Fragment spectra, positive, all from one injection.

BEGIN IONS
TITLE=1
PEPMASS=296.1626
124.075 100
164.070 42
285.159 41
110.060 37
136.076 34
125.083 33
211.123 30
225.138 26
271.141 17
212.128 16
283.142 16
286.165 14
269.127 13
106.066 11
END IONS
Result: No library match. Formula: undetermined. Fragments with one fitting formula: 136.076 C8H10NO+, 110.060 C6H8NO+, 106.066 C7H8N+. Retention time: 4.2 min.

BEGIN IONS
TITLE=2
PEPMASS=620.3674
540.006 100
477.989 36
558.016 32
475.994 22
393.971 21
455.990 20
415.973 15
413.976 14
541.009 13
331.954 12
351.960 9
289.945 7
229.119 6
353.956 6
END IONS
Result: Ion formula probably C31H50N5O8+. A better scan would help confirm this. Some main peaks are unassigned, so the spectrum may be mixed. Retention time: 4.3 min.

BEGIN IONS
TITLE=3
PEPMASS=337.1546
337.154 100 precursor
322.131 43 C19H18N2O3+•
309.122 17 C18H17N2O3+ loss of C2H4
293.092 12 C17H13N2O3+ loss of C3H8
323.132 12
294.098 10 C17H14N2O3+•
321.122 10 C19H17N2O3+ loss of CH4
308.114 9 C18H16N2O3+•
279.079 6
310.130 4
307.105 3 C18H15N2O3+ loss of C2H6
274.217 3
269.092 3 C15H13N2O3+ loss of C5H8
243.146 3
END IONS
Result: Ion C20H21N2O3+, likely [M+H]+ of C20H20N2O3; structure open. Retention time: 4.3 min.

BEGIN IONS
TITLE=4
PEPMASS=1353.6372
169.049 100 C8H9O4+
247.081 83 C10H15O7+
439.356 70 C30H47O2+
457.365 56 C30H49O3+
421.347 44 C30H45O+
187.059 42 C8H11O5+
109.029 36 C6H5O2+
163.060 30 C6H11O5+
127.039 25 C6H7O3+
440.366 21 C30H48O2+•
422.348 16
379.124 16 C15H23O11+
141.018 16 C6H5O4+
361.112 15 C15H21O10+
END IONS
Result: Ion C63H101O31+, likely [M+H]+ of C63H100O31; structure open. Class: Organooxygen compounds. Retention time: 4.4 min.
Ranked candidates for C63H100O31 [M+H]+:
CC(=O)OCC1OC(OC2C(O)COC(OC3C(O)C(C)(C)CC4C5=CCC6C7(C)CCC(OC8OC(C(=O)O)C(O)C(O)C8OC8OC(CO)C(O)C(O)C8OC8OC(CO)C(O)C(O)C8O)C(C)(CO)C7CCC6(C)C5(C)CCC43C)C2O)C(O)C(O)C1OC(C)=O (in silico) 7%
CC(=O)OCC1OC(OC2C(O)COC(OC3C(O)C(C)(C)CC4C5=CCC6C7(C)CCC(OC8OC(C(=O)O)C(O)C(O)C8OC8OC(CO)C(O)C(O)C8OC8OC(CO)C(O)C(O)C8O)C(C)(CO)C7CCC6(C)C5(C)CCC43C)C2O)C(O)C(OC(C)=O)C1O (in silico) 5%
none of these 88%

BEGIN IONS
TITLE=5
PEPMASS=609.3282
180.101 100 C10H14NO2+
303.170 48 C17H23N2O3+
304.173 12
181.105 10
484.242 8 C26H34N3O6+
124.075 7 C7H10NO+
182.085 3
485.248 3
164.070 3
287.140 2
301.154 2
317.152 2
609.329 2 precursor
347.156 2
END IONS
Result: Ion C33H45N4O7+, likely [M+H]+ of C33H44N4O7; structure open. Class: Tetrapyrroles and derivatives. Retention time: 4.5 min.
Ranked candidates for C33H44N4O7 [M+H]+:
CCC1=C(C)C(Cc2[nH]c(Cc3[nH]c(CC4NC(=O)C(C)=C4CCO)c(C)c3CCC(=O)O)c(CCC(=O)O)c2C)NC1=O 30%
CC=C1C(=O)NC(Cc2[nH]c(Cc3[nH]c(=CC4NC(=O)C(C)C4CC)c(=CO)c3CCC(=O)O)c(CCC(=O)O)c2C)C1C 4%
CCC1C(=O)NC(Cc2[nH]c(Cc3[nH]c(C=C4NC(=O)C(C)C4CC)c(C)c3CCC(=O)O)c(CCC(=O)O)c2C)C1=CO 4%
none of these 62%

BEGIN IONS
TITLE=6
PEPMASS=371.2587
355.263 100
213.162 37
145.101 28 C11H13+
159.117 26 C12H15+
199.149 25 C15H19+
157.100 21 C12H13+
133.100 21 C10H13+
147.118 21
356.262 20
245.152 17 C16H21O2+
247.167 17
107.085 17 C8H11+
171.115 15
185.132 15 C14H17+
END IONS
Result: Composition C24H35O3+; not identified further. Class: Steroids and steroid derivatives. Retention time: 4.6 min.

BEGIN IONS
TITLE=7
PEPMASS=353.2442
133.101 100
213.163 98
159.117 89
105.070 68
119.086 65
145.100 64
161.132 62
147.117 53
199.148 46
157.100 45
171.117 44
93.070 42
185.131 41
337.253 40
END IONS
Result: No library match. Formula candidates: C19H33N2O4+, score 0.14. Fragments with one fitting formula: 171.117 C13H15+, 161.132 C12H17+, 159.117 C12H15+, 157.100 C12H13+, 147.117 C11H15+, 133.101 C10H13+, 119.086 C9H11+, 105.070 C8H9+, 93.070 C7H9+. Retention time: 4.6 min.

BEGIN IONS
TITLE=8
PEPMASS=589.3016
464.218 100 C26H30N3O5+
465.225 89 C28H33O6+
466.230 33
589.302 31 precursor
421.236 23
348.207 20 C22H26N3O+
406.213 16
346.191 9 C22H24N3O+
447.214 9 C28H31O5+
392.196 9 C23H26N3O3+
299.139 8 C17H19N2O3+
405.203 8
467.230 6
422.239 6
END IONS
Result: Ion C33H41N4O6+, likely [M+H]+ of C33H40N4O6; structure open. Class: Tetrapyrroles and derivatives. Retention time: 4.7 min.
Ranked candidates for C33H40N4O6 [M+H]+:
CC=C1C(=CC2=NC(=Cc3[nH]c(CC4NC(=O)C(CC)=C4C)c(C)c3CCC(=O)O)C(CCC(=O)O)=C2C)NC(=O)C1C (in silico) 13%
none of these 87%

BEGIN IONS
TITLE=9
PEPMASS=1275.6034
169.049 100 C8H9O4+
331.102 56 C14H19O9+
109.028 31 C6H5O2+
439.357 19 C30H47O2+
271.082 18 C12H15O7+
421.346 11 C30H45O+
457.367 10 C30H49O3+
211.060 10 C10H11O5+
332.103 9
170.052 8
141.018 7 C6H5O4+
127.039 6 C6H7O3+
440.359 6
163.059 4 C6H11O5+
END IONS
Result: Likely Soyasaponin Af, CC(=O)OCC1OC(OC2C(O)COC(OC3C(O)C(C)(C)CC4C5=CCC6C7(C)CCC(OC8OC(C(=O)O)C(O)C(O)C8OC8OC(CO)C(O)C(O)C8O)C(C)(CO)C7CCC6(C)C5(C)CCC43C)C2O)C(OC(C)=O)C(OC(C)=O)C1OC(C)=O or a close isomer (C61H94O28, [M+H]+). Class: Organooxygen compounds. Retention time: 5.1 min.
Ranked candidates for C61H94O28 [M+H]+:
Soyasaponin Af, CC(=O)OCC1OC(OC2C(O)COC(OC3C(O)C(C)(C)CC4C5=CCC6C7(C)CCC(OC8OC(C(=O)O)C(O)C(O)C8OC8OC(CO)C(O)C(O)C8O)C(C)(CO)C7CCC6(C)C5(C)CCC43C)C2O)C(OC(C)=O)C(OC(C)=O)C1OC(C)=O 78%
none of these 22%

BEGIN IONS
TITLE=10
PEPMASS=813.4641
439.358 100 C30H47O2+
457.367 89 C30H49O3+
421.346 51 C30H45O+
141.018 49 C6H5O4+
458.368 41
440.361 28
163.060 26 C6H11O5+
422.349 21
615.387 20 C36H55O8+
159.028 19 C6H7O5+
381.313 15 C27H41O+
145.049 14 C6H9O4+
149.131 14
219.174 14 C15H23O+
END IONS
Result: [M+H]+ of C42H68O15; a weak lead is Kudzusaponin SA1, CC1(C)CC2C3=CCC4C5(C)CCC(OC6OC(C(=O)O)C(O)C(O)C6OC6OC(CO)C(O)C(O)C6O)C(C)(CO)C5CCC4(C)C3(C)CCC2(C)C(O)C1O or something close to it. Retention time: 5.1 min.
Ranked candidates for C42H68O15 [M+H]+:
Kudzusaponin SA1, CC1(C)CC2C3=CCC4C5(C)CCC(OC6OC(C(=O)O)C(O)C(O)C6OC6OC(CO)C(O)C(O)C6O)C(C)(CO)C5CCC4(C)C3(C)CCC2(C)C(O)C1O 35%
CC1(CO)CCC2(CO)C(O)CC3(C)C(=CCC4C5(C)CCC(OC6OC(C(=O)O)C(O)C(OC7OC(CO)C(O)C(O)C7O)C6O)C(C)(C)C5CCC43C)C2C1 4%
CC1(CO)CC(O)C2(C)CCC3(C)C(=CCC4C5(C)CCC(OC6OC(C(=O)O)C(O)C(O)C6OC6OC(CO)C(O)C(O)C6O)C(C)(CO)C5CCC43C)C2C1 4%
none of these 57%

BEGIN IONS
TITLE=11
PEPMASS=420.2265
295.144 100 C18H19N2O2+
166.086 26 C9H12NO2+
296.146 23
180.102 12 C10H14NO2+
130.064 11 C9H8N+
167.089 4
235.124 3
222.116 3
135.083 2
236.126 2
280.123 2
277.139 2
153.128 2
213.098 2
END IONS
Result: Ion formula probably C25H30N3O3+. Retention time: 5.1 min.

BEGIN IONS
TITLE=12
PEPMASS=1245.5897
169.049 100 C8H9O4+
331.102 54 C14H19O9+
109.028 31 C6H5O2+
439.357 21 C30H47O2+
271.081 16 C12H15O7+
457.367 11 C30H49O3+
421.348 10 C30H45O+
170.054 8
127.039 8 C6H7O3+
440.359 7
211.059 7 C10H11O5+
139.038 6 C7H7O3+
332.105 6
141.017 5 C6H5O4+
END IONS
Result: [M+H]+ of C60H92O27; a weak lead is Soyasaponin Ah, CC(=O)OCC1OC(OC2C(O)COC(OC3C(O)C(C)(C)CC4C5=CCC6C7(C)CCC(OC8OC(C(=O)O)C(O)C(O)C8OC8OCC(O)C(O)C8O)C(C)(CO)C7CCC6(C)C5(C)CCC43C)C2O)C(OC(C)=O)C(OC(C)=O)C1OC(C)=O or something close to it. Class: Prenol lipids. Retention time: 5.2 min.
Ranked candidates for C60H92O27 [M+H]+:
Soyasaponin Ah, CC(=O)OCC1OC(OC2C(O)COC(OC3C(O)C(C)(C)CC4C5=CCC6C7(C)CCC(OC8OC(C(=O)O)C(O)C(O)C8OC8OCC(O)C(O)C8O)C(C)(CO)C7CCC6(C)C5(C)CCC43C)C2O)C(OC(C)=O)C(OC(C)=O)C1OC(C)=O 69%
none of these 31%

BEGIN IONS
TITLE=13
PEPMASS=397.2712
397.270 100 precursor
357.274 11
173.131 5 C13H17+
157.102 5 C12H13+
79.054 4 C6H7+
191.183 4
241.061 4
121.102 3 C9H13+
END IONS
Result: A weak lead: FA 24:5;O, C24H38O3, [M+Na]+. Retention time: 5.3 min.

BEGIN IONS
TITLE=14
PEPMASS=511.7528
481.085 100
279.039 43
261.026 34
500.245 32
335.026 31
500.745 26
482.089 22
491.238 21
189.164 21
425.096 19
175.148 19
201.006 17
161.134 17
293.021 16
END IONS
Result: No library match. Formula: undetermined. Retention time: 5.4 min.

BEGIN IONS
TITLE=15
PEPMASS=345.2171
285.197 100 C18H25N2O+ loss of C2H4O2
284.201 43 C19H26NO+ loss of CH3NO2
345.215 35 precursor
146.062 23
184.075 22 C12H10NO+
286.201 21
206.069 19 C10H10N2O3+•
219.076 17 C11H11N2O3+
162.054 13 C9H8NO2+
201.066 11 C11H9N2O2+
187.086 8 C11H11N2O+
160.064 8
185.071 8 C11H9N2O+
147.057 8
END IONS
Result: Ion C20H29N2O3+, likely [M+H]+ of C20H28N2O3; structure open. Retention time: 5.4 min.

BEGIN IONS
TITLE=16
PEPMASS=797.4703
423.362 100 C30H47O+
441.373 88 C30H49O2+
141.018 43 C6H5O4+
442.376 24
424.365 23
203.178 21 C15H23+
217.195 19 C16H25+
599.395 19
221.190 14 C15H25O+
163.060 14 C6H11O5+
405.351 14 C30H45+
159.030 11
177.164 11 C13H21+
233.191 10 C16H25O+
END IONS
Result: [M+H]+ of C42H68O14; a weak lead is Soyasaponin III, CC1(C)CC(O)C2(C)CCC3(C)C(=CCC4C5(C)CCC(OC6OC(C(=O)O)C(O)C(O)C6OC6OC(CO)C(O)C(O)C6O)C(C)(CO)C5CCC43C)C2C1 or something close to it. Class: Prenol lipids. Retention time: 5.5 min.
Ranked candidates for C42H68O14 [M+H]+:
Soyasaponin III, CC1(C)CC(O)C2(C)CCC3(C)C(=CCC4C5(C)CCC(OC6OC(C(=O)O)C(O)C(O)C6OC6OC(CO)C(O)C(O)C6O)C(C)(CO)C5CCC43C)C2C1 68%
CC1(C)CC2C3=CCC4C5(C)CCC(OC6OC(C(=O)O)C(O)C(O)C6OC6OC(CO)C(O)C(O)C6O)C(C)(CO)C5CCC4(C)C3(C)CCC2(C)CC1O 7%
none of these 25%

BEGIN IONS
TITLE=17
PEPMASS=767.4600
423.361 100 C30H47O+
441.372 68 C30H49O2+
141.019 45 C6H5O4+
203.179 39 C15H23+
424.366 35
442.375 30
163.148 21 C12H19+
219.173 19 C15H23O+
189.165 18
405.346 18
159.029 18 C6H7O5+
217.193 17 C16H25+
380.279 16
201.162 16 C15H21+
END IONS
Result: Likely Soyasaponin IV, CC1(C)CC(O)C2(C)CCC3(C)C(=CCC4C5(C)CCC(OC6OC(C(=O)O)C(O)C(O)C6OC6OCC(O)C(O)C6O)C(C)(CO)C5CCC43C)C2C1 or a close isomer (C41H66O13, [M+H]+). Retention time: 5.5 min.
Ranked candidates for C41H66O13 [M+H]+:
Soyasaponin IV, CC1(C)CC(O)C2(C)CCC3(C)C(=CCC4C5(C)CCC(OC6OC(C(=O)O)C(O)C(O)C6OC6OCC(O)C(O)C6O)C(C)(CO)C5CCC43C)C2C1 31%
CC1(C)CC(O)C2(C)CCC3(C)C(=CCC4C5(C)CCC(OC6OC(C(=O)O)C(O)C(O)C6OC6OC(CO)C(O)C6O)C(C)(CO)C5CCC43C)C2C1 5%
none of these 64%

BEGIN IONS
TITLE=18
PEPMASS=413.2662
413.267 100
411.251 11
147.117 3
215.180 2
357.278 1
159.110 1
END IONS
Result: Ion formula probably C24H38NaO4+. Retention time: 5.6 min.

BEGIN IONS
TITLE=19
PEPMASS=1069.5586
423.362 100 C30H47O+
424.366 38
145.050 27 C6H9O4+
405.352 20 C30H45+
567.404 14
599.395 11 C36H55O7+
127.038 10 C6H7O3+
217.195 9 C16H25+
406.355 8
581.384 7
129.054 7 C6H9O3+
203.179 6 C15H23+
177.163 6 C13H21+
201.164 6 C15H21+
END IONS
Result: Likely Soyasaponin bg, CC1=C(O)C(=O)CC(OC2CC(C)(C)CC3C4=CCC5C6(C)CCC(OC7OC(C(=O)O)C(O)C(O)C7OC7OC(CO)C(O)C(O)C7OC7OC(C)C(O)C(O)C7O)C(C)(CO)C6CCC5(C)C4(C)CCC23C)O1 or a close isomer (C54H84O21, [M+H]+). Retention time: 5.6 min.
Ranked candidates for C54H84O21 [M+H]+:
Soyasaponin bg, CC1=C(O)C(=O)CC(OC2CC(C)(C)CC3C4=CCC5C6(C)CCC(OC7OC(C(=O)O)C(O)C(O)C7OC7OC(CO)C(O)C(O)C7OC7OC(C)C(O)C(O)C7O)C(C)(CO)C6CCC5(C)C4(C)CCC23C)O1 72%
none of these 28%

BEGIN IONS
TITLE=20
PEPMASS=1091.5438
1091.543 100 precursor
507.133 11
697.434 9
679.422 6
696.347 5
357.279 4 C24H37O2+
695.393 4 C35H60NaO12+
701.398 4 C41H58NaO8+
END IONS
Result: [M+Na]+ of C54H84O21; a weak lead is Soyasaponin bg, CC1=C(O)C(=O)CC(OC2CC(C)(C)CC3C4=CCC5C6(C)CCC(OC7OC(C(=O)O)C(O)C(O)C7OC7OC(CO)C(O)C(O)C7OC7OC(C)C(O)C(O)C7O)C(C)(CO)C6CCC5(C)C4(C)CCC23C)O1 or something close to it. Class: Prenol lipids. A better scan would help confirm this. Retention time: 5.7 min.
Ranked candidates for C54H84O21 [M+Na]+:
Soyasaponin bg, CC1=C(O)C(=O)CC(OC2CC(C)(C)CC3C4=CCC5C6(C)CCC(OC7OC(C(=O)O)C(O)C(O)C7OC7OC(CO)C(O)C(O)C7OC7OC(C)C(O)C(O)C7O)C(C)(CO)C6CCC5(C)C4(C)CCC23C)O1 68%
none of these 32%

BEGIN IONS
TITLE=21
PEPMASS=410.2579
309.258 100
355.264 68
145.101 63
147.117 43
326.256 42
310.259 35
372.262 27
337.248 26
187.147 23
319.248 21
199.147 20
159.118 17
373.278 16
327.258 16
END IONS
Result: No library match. Formula: undetermined. Fragments with one fitting formula: 147.117 C11H15+, 145.101 C11H13+. Retention time: 5.8 min.

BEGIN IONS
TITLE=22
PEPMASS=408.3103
325.251 100 C23H33O+ loss of CH9NO3
371.259 61
147.116 42 C11H15+
353.248 42
145.102 27 C11H13+
326.255 24
307.242 18 C23H31+
372.262 16
335.238 15
309.258 15 C23H33+ loss of CH9NO4
165.126 14
199.147 12 C15H19+
161.132 11 C12H17+
213.163 11 C16H21+
END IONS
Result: Likely 12-Ketolithocholic acid, CC(CCC(=O)O)C1CCC2C3CCC4CC(O)CCC4(C)C3CC(=O)C12C or a close isomer (C24H38O4, [M+NH4]+). Class: Steroids and steroid derivatives. Retention time: 5.8 min.
Ranked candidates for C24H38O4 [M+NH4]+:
12-Ketolithocholic acid, CC(CCC(=O)O)C1CCC2C3CCC4CC(O)CCC4(C)C3CC(=O)C12C 39%
7alpha-hydroxy-3-oxo-5beta-cholan-24-oate, CC(CCC(=O)O)C1CCC2C3C(O)CC4CC(=O)CCC4(C)C3CCC12C 8%
7beta-Hydroxy-12-oxo-5beta-cholan-24-oic Acid, CC(CCC(=O)O)C1CCC2C3C(O)CC4CCCCC4(C)C3CC(=O)C12C 5%
CC(CCC(=O)O)C1CCC2C3CC(=O)C4CC(O)CCC4(C)C3CCC12C 3%
none of these 45%

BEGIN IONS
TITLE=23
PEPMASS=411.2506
411.251 100 precursor
119.086 38 C9H11+
395.294 12
145.096 8
135.081 7 C9H11O+
197.133 7 C15H17+
159.115 6
199.147 5 C15H19+
356.270 5
301.217 5 C20H29O2+
355.263 4
85.030 4
353.248 4 C24H33O2+ loss of H3NaO2
157.102 4 C12H13+
END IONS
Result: Ion C24H36NaO4+, likely [M+Na]+ of C24H36O4; structure open. Class: Steroids and steroid derivatives. Retention time: 5.8 min.
Ranked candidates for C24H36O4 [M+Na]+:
3,12-Diketocholanic acid, CC(CCC(=O)O)C1CCC2C3CCC4CC(=O)CCC4(C)C3CC(=O)C12C 39%
7alpha-hydroxy-3-oxochol-4-en-24-oate, CC(CCC(=O)O)C1CCC2C3C(O)CC4=CC(=O)CCC4(C)C3CCC12C 16%
3,6-Diketocholanic acid, CC(CCC(=O)O)C1CCC2C3CC(=O)C4CC(=O)CCC4(C)C3CCC12C 8%
CC(CCC(=O)O)C1CC(=O)C2=C3CCC4CC(O)CCC4(C)C3CCC21C 5%
none of these 32%

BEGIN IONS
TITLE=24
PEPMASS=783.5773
357.278 100 C24H37O2+
355.263 63 C24H35O2+
373.273 31 C24H37O3+
358.282 26
337.252 21 C24H33O+
356.267 17
339.268 10 C24H35O+
374.277 9
338.256 6
375.285 3
215.179 3
195.137 3
321.257 3
359.285 3
END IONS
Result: [M+H]+ of C48H78O8; a weak lead is CC(CCC(=O)O)C1CCC2C3C(O)CC4CC(OC(=O)CCC(C)C5CCC6C7C(O)CC8CC(O)CCC8(C)C7CC(O)C56C)CCC4(C)C3CCC12C or something close to it. Retention time: 6.1 min.
Ranked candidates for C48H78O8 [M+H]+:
CC(CCC(=O)O)C1CCC2C3C(O)CC4CC(OC(=O)CCC(C)C5CCC6C7C(O)CC8CC(O)CCC8(C)C7CC(O)C56C)CCC4(C)C3CCC12C 38%
CC(CCC(=O)OC1CCC2(C)C(C1)CC(O)C1C2CC(O)C2(C)C(C(C)CCC(=O)O)CCC12)C1CCC2C3CCC4CC(O)CCC4(C)C3CC(O)C12C 10%
CC(CCC(=O)OC1CCC2(C)C(C1)CC(O)C1C2CC(O)C2(C)C(C(C)CCC(=O)O)CCC12)C1CCC2C3C(O)CC4CC(O)CCC4(C)C3CCC12C 7%
none of these 45%

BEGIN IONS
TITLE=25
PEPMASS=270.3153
270.314 100 precursor
158.190 32 C10H24N+
159.193 6
156.169 2
END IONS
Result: Likely Dimethyldioctylammonium, CCCCCCCC[N+](C)(C)CCCCCCCC (C18H40N, [M]+). Class: Organonitrogen compounds. Retention time: 6.1 min.
Ranked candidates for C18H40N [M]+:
Dimethyldioctylammonium, CCCCCCCC[N+](C)(C)CCCCCCCC 83%
none of these 17%

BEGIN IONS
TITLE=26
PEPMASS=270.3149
270.315 100 precursor
158.190 28 C10H24N+
144.985 5
END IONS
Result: Composition C18H40N+; not identified further. Class: Organonitrogen compounds. A better scan would help confirm this. Retention time: 6.2 min.

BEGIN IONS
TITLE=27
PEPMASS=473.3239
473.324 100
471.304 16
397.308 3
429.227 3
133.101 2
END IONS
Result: Ion formula probably C27H46NaO5+. A better scan would help confirm this. Retention time: 6.2 min.

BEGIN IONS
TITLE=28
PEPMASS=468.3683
397.308 100 C27H41O2+ loss of H9NO3
398.316 35 C27H42O2+•
413.308 15
415.317 13
227.177 9 C17H23+
414.310 8
395.294 8
241.190 7
159.115 6 C12H15+
213.162 6
254.204 5
289.214 5
201.161 5
119.087 5
END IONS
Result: Likely trihydroxycholestanoic acid, CC(CCCC(C)C1CCC2C3C(O)CC4CC(O)CCC4(C)C3CC(O)C12C)C(=O)O or a close isomer (C27H46O5, [M+NH4]+). Class: Steroids and steroid derivatives. Retention time: 6.2 min.
Ranked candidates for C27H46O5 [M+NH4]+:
trihydroxycholestanoic acid, CC(CCCC(C)C1CCC2C3C(O)CC4CC(O)CCC4(C)C3CC(O)C12C)C(=O)O 10%
CCCC1C(O)C2C(CC(O)C3(C)C(C(C)CCC(=O)O)CCC23)C2(C)CCC(O)CC12 6%
1beta,3alpha,7alpha-trihydroxy-5beta-cholestan-26-oic acid, CC(CCCC(C)C1CCC2C3C(O)CC4CC(O)CC(O)C4(C)C3CCC12C)C(=O)O 6%
CC(CCCC(C)C1CC(O)C2C3C(O)CC4CC(O)CCC4(C)C3CCC12C)C(=O)O 5%
none of these 73%

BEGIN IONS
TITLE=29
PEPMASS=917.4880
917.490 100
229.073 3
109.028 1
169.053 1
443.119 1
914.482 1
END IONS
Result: Composition C47H74NaO16+; not identified further. This ion alone may not settle the call. Retention time: 6.3 min.

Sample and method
Organism: Acinonyx jubatus
MS platform: maXis
Material: feces
Health: healthy
Data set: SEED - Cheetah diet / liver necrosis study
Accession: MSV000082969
